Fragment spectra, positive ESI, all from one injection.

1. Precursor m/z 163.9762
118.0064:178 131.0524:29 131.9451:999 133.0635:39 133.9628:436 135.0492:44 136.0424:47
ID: Likely inorganic or metal-containing ion. A better scan would help confirm this. Confidence 0.65. It comes off at 16.3 min.

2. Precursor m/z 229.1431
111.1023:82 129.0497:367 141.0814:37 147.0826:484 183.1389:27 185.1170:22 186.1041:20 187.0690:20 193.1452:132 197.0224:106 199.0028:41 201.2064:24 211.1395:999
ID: Ion formula probably C12H21O4+. A better scan would help confirm this. Much of the strong signal is not assigned to this ion. It comes off at 16.1 min.

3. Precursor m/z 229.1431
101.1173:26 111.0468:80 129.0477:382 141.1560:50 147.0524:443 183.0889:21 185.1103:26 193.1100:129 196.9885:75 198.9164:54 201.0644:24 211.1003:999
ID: Ion formula probably C12H21O4+. A better scan would help confirm this. Much of the strong signal is not assigned to this ion. It comes off at 16.1 min.

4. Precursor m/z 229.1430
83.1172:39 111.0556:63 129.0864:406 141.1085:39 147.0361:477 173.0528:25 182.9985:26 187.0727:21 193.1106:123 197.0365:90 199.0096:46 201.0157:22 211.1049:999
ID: Ion formula probably C12H21O4+. A better scan would help confirm this. Much of the strong signal is not assigned to this ion. It comes off at 16.1 min.

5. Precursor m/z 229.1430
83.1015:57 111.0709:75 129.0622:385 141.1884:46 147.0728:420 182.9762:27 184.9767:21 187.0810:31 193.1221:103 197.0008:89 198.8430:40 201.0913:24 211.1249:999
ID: Likely formula C12H20O4 ([M+H]+, ion C12H21O4+). Much of the strong signal is not assigned to this ion. It comes off at 16.2 min.

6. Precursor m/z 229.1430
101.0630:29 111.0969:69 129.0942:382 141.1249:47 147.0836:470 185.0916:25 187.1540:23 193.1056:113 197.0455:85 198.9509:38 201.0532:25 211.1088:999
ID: Ion formula probably C12H21O4+. A better scan would help confirm this. Much of the strong signal is not assigned to this ion. It comes off at 16.1 min.

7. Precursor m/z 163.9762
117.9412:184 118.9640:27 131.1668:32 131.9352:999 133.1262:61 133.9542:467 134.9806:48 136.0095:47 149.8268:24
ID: Likely inorganic or metal-containing ion. A better scan would help confirm this. Confidence 0.72. It comes off at 16.2 min.

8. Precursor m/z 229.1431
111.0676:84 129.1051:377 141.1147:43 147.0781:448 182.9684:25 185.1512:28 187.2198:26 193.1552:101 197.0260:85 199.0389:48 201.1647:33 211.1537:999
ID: Ion formula probably C12H21O4+. A better scan would help confirm this. Much of the strong signal is not assigned to this ion. It comes off at 16.1 min.

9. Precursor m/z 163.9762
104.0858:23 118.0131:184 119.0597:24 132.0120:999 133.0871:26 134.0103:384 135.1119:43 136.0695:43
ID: Likely inorganic or metal-containing ion. A better scan would help confirm this. Confidence 0.76. It comes off at 16.3 min.

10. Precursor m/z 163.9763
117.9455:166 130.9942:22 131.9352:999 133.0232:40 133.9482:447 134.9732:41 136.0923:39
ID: Likely inorganic or metal-containing ion. A better scan would help confirm this. Confidence 0.73. It comes off at 16.2 min.

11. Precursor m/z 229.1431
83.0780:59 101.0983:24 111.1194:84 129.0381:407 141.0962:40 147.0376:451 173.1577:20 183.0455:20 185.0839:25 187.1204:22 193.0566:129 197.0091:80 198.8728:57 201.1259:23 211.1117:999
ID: Composition C12H21O4+; not identified further. A better scan would help confirm this. Much of the strong signal is not assigned to this ion. It comes off at 16.1 min.

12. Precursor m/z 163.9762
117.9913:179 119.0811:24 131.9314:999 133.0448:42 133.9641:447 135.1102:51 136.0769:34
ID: Likely inorganic or metal-containing ion. A better scan would help confirm this. Confidence 0.68. It comes off at 16.2 min.

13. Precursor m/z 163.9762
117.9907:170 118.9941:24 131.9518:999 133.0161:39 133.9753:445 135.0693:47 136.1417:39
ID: Likely inorganic or metal-containing ion. A better scan would help confirm this. Confidence 0.74. It comes off at 16.2 min.

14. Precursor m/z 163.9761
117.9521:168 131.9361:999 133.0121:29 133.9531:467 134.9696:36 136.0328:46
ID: Likely inorganic or metal-containing ion. Confidence 0.65. It comes off at 16.3 min.

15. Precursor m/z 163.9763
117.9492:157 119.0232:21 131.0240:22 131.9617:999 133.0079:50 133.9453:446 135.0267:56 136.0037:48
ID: Probably not a sample metabolite as such: iron adduct ion, FeC3H8O4+. A better scan would help confirm this. Confidence 0.87. It comes off at 16.2 min.

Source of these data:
Sample origin: Homo sapiens
MS platform: LTQ Orbitrap Velos (Thermo Scientific)
Study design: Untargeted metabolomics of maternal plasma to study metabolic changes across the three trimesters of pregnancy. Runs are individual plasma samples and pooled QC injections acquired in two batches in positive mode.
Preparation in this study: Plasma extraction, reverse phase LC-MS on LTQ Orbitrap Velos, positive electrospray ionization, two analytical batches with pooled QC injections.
Sample: material: maternal plasma
Dataset: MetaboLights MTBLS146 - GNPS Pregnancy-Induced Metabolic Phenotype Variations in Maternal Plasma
Keywords: Homo sapiens
